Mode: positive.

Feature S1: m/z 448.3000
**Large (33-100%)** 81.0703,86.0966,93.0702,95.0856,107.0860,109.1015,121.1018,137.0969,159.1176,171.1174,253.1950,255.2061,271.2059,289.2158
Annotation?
By mass alone: 171.1174 C13H15+, 159.1176 C12H15+, 137.0969 C9H13O+, 121.1018 C9H13+, 109.1015 C8H13+, 107.0860 C8H11+, 95.0856 C7H11+, 93.0702 C7H9+, 86.0966 C5H12N+, 81.0703 C6H9+. Commonly read as 86.0966 (leucine or isoleucine immonium), though other structures fit. Formula: undetermined. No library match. It comes off at 3.8 min.

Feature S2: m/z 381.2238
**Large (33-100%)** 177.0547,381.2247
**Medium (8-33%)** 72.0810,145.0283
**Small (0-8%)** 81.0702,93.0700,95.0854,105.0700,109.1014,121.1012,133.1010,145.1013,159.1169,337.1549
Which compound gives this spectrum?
Tentative composition C21H33O6+. The call may need more than this one scan. (p = 0.54). It comes off at 3.9 min.
Assigned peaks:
93.0700 C7H9+
95.0854 C7H11+
105.0700 C8H9+
109.1014 C8H13+
121.1012 C9H13+
133.1010 C10H13+
145.0283 C9H5O2+
145.1013 C11H13+
177.0547 C10H9O3+
381.2247 precursor

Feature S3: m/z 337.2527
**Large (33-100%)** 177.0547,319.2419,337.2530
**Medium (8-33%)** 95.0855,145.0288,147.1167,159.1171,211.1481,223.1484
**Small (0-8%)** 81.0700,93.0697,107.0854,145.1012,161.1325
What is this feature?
Tentative composition C24H33O+. This scan alone may not settle the call. (p = 0.79). It comes off at 4.0 min.
Assigned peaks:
81.0700 C6H9+
93.0697 C7H9+
95.0855 C7H11+
107.0854 C8H11+
145.1012 C11H13+
147.1167 C11H15+
159.1171 C12H15+
161.1325 C12H17+
211.1481 C16H19+
223.1484 C17H19+
319.2419 C24H31+ (loss of H2O)
337.2530 precursor

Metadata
Organism or sample type: Mus musculus
MS platform: Q Exactive
Study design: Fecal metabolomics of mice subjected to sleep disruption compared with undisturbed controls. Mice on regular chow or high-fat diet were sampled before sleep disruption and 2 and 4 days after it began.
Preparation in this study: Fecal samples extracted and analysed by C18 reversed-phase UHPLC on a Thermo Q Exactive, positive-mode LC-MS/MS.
Latitude and longitude as deposited: 42.06 N, 87.67 W
Medium: regular chow diet
Strain: C57BL/6N
Method: C18 RP UHPLC, Q Exactive, positive mode
Treatment: control (no sleep disruption)
Time: day 2 of sleep disruption
Material: feces
Data set: ONR MouseStudy
Keywords: Sleep Disruption
Accession: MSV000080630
